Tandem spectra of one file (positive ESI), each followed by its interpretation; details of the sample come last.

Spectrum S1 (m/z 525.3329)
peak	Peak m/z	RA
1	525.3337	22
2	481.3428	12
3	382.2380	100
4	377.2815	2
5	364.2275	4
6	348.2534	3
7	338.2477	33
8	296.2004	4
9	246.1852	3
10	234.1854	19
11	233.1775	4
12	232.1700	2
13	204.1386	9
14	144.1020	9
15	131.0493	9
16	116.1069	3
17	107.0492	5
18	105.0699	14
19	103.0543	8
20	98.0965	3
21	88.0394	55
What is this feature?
Tentative composition C31H45N2O5+. Retention time: 193 s.
Peaks:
  525.3337 C31H45N2O5+ precursor
  481.3428 C30H45N2O3+ (loss of CO2)
  382.2380 C24H32NO3+
  338.2477 C23H32NO+
  296.2004 C20H26NO+
  234.1854 C15H24NO+
  204.1386 C13H18NO+
  144.1020 C7H14NO2+
  131.0493 C9H7O+
  107.0492 C7H7O+
  105.0699 C8H9+
  103.0543 C8H7+
  88.0394 C3H6NO2+

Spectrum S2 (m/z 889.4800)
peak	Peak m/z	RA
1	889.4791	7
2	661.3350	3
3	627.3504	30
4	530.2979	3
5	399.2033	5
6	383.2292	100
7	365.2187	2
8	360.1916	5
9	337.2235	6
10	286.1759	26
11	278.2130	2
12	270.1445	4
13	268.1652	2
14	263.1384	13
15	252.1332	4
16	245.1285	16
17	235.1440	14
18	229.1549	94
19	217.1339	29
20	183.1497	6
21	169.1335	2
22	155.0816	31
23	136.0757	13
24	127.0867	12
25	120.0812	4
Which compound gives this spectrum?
Tentatively CCC(C)C(NC(=O)C1CCCN1C(=O)CNC(=O)C1CCCN1C(=O)C(Cc1ccccc1)NC(=O)C1CCCN1C(=O)C(Cc1ccc(O)cc1)NC(=O)C(N)C(C)C)C(=O)O or a related isomer (C46H64N8O10, [M+H]+). Class: Carboxylic acids and derivatives. Retention time: 195 s.
Possible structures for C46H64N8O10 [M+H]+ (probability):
  0.37 CCC(C)C(NC(=O)C1CCCN1C(=O)CNC(=O)C1CCCN1C(=O)C(Cc1ccccc1)NC(=O)C1CCCN1C(=O)C(Cc1ccc(O)cc1)NC(=O)C(N)C(C)C)C(=O)O
  0.03 CCC(C)C(NC(=O)C1CCCN1C(=O)CNC(=O)C1CCCN1C(=O)C(Cc1ccccc1)NC(=O)C1CCCN1C(=O)C(NC(=O)C(N)Cc1ccc(O)cc1)C(C)C)C(=O)O (in silico)
  0.60 something else
Peaks:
  889.4791 C46H65N8O10+ precursor
  286.1759 C13H24N3O4+
  263.1384 C14H19N2O3+
  245.1285 C14H17N2O2+
  235.1440 C13H19N2O2+
  229.1549 C11H21N2O3+
  217.1339 C13H17N2O+
  183.1497 C10H19N2O+
  155.0816 C7H11N2O2+
  136.0757 C8H10NO+
  127.0867 C6H11N2O+
  120.0812 C8H10N+

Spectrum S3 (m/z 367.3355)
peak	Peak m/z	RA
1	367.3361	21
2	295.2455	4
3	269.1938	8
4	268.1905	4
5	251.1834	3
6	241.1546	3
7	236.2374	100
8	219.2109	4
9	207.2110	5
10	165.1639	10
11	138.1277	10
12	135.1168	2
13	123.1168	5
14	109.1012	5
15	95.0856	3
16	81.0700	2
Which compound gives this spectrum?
Low-mass fragments fit 165.1639 C12H21+, 138.1277 C9H16N+, 123.1168 C9H15+, 109.1012 C8H13+. Formula: undetermined. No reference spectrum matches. Retention time: 194 s.

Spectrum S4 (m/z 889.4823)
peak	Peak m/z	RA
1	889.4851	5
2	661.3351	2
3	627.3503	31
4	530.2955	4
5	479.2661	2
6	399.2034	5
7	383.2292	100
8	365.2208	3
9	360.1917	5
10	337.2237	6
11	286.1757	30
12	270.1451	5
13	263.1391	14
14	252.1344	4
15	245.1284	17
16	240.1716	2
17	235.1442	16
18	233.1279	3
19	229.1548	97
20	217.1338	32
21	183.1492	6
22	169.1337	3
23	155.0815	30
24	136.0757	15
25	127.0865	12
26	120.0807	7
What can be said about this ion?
Tentatively CCC(C)C(NC(=O)C1CCCN1C(=O)CNC(=O)C1CCCN1C(=O)C(Cc1ccccc1)NC(=O)C1CCCN1C(=O)C(Cc1ccc(O)cc1)NC(=O)C(N)C(C)C)C(=O)O or a related isomer (C46H64N8O10, [M+H]+). Class: Carboxylic acids and derivatives. Retention time: 194 s.
Possible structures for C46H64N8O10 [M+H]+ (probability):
  0.37 CCC(C)C(NC(=O)C1CCCN1C(=O)CNC(=O)C1CCCN1C(=O)C(Cc1ccccc1)NC(=O)C1CCCN1C(=O)C(Cc1ccc(O)cc1)NC(=O)C(N)C(C)C)C(=O)O
  0.03 CCC(C)C(NC(=O)C1CCCN1C(=O)CNC(=O)C1CCCN1C(=O)C(Cc1ccccc1)NC(=O)C1CCCN1C(=O)C(NC(=O)C(N)Cc1ccc(O)cc1)C(C)C)C(=O)O (in silico)
  0.60 something else
Peaks:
  889.4851 C46H65N8O10+ precursor
  286.1757 C13H24N3O4+
  263.1391 C14H19N2O3+
  252.1344 C12H18N3O3+
  245.1284 C14H17N2O2+
  235.1442 C13H19N2O2+
  229.1548 C11H21N2O3+
  217.1338 C13H17N2O+
  183.1492 C10H19N2O+
  155.0815 C7H11N2O2+
  136.0757 C8H10NO+
  127.0865 C6H11N2O+
  120.0807 C8H10N+

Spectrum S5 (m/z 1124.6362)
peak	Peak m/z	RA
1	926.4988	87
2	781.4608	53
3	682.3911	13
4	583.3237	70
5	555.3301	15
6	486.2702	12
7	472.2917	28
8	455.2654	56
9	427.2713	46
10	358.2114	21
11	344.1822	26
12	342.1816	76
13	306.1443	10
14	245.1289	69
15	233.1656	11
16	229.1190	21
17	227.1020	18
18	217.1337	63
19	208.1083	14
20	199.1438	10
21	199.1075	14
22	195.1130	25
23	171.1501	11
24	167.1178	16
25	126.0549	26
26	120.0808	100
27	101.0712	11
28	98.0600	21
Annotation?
Low-mass fragments fit 171.1501 C9H19N2O+, 120.0808 C8H10N+, 101.0712 C4H9N2O+. Possible markers: 120.0808 (phenylalanine immonium). Formula: undetermined. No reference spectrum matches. Retention time: 190 s.

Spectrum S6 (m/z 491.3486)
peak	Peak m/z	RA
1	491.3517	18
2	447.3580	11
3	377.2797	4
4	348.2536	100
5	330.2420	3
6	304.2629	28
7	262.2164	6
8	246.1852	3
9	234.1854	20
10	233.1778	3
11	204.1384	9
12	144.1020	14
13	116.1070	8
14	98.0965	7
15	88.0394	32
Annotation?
Tentative composition C28H47N2O5+. Retention time: 190 s.
Peaks:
  491.3517 C28H47N2O5+ precursor
  447.3580 C27H47N2O3+ (loss of CO2)
  348.2536 C21H34NO3+
  304.2629 C20H34NO+
  262.2164 C17H28NO+
  234.1854 C15H24NO+
  204.1384 C13H18NO+
  144.1020 C7H14NO2+
  116.1070 C6H14NO+
  98.0965 C6H12N+
  88.0394 C3H6NO2+

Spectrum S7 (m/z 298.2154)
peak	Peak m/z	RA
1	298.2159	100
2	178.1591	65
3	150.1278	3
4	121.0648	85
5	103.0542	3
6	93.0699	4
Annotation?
C20H28NO+; most likely C20H27NO as [M+H]+. No structure assigned. Class: Benzene and substituted derivatives. Retention time: 195 s.
Possible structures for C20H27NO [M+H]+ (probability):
  0.48 4-[2-(6-phenylhexylamino)ethyl]phenol, Oc1ccc(CCNCCCCCCc2ccccc2)cc1
  0.52 something else
Peaks:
  298.2159 C20H28NO+ precursor
  178.1591 C12H20N+
  121.0648 C8H9O+
  93.0699 C7H9+

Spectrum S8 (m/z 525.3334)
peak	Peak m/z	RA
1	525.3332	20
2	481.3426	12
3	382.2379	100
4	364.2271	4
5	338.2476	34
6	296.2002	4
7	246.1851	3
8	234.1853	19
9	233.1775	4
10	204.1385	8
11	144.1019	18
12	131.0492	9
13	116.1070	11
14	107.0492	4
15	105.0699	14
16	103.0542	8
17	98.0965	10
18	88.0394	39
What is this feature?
Tentative composition C31H45N2O5+. Retention time: 187 s.
Peaks:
  525.3332 C31H45N2O5+ precursor
  481.3426 C30H45N2O3+ (loss of CO2)
  382.2379 C24H32NO3+
  338.2476 C23H32NO+
  296.2002 C20H26NO+
  234.1853 C15H24NO+
  204.1385 C13H18NO+
  144.1019 C7H14NO2+
  131.0492 C9H7O+
  116.1070 C6H14NO+
  107.0492 C7H7O+
  105.0699 C8H9+
  103.0542 C8H7+
  98.0965 C6H12N+
  88.0394 C3H6NO2+

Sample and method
Organism or sample type: Amycolatopsis
Mass spectrometer: Q-Exactive
Preparation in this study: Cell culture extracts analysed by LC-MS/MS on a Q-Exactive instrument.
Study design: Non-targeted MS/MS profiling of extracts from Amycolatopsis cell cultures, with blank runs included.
Method: Q-Exactive LC-MS/MS
Material: cell culture extract
Data set: Amycolatopsis Extracts
Repository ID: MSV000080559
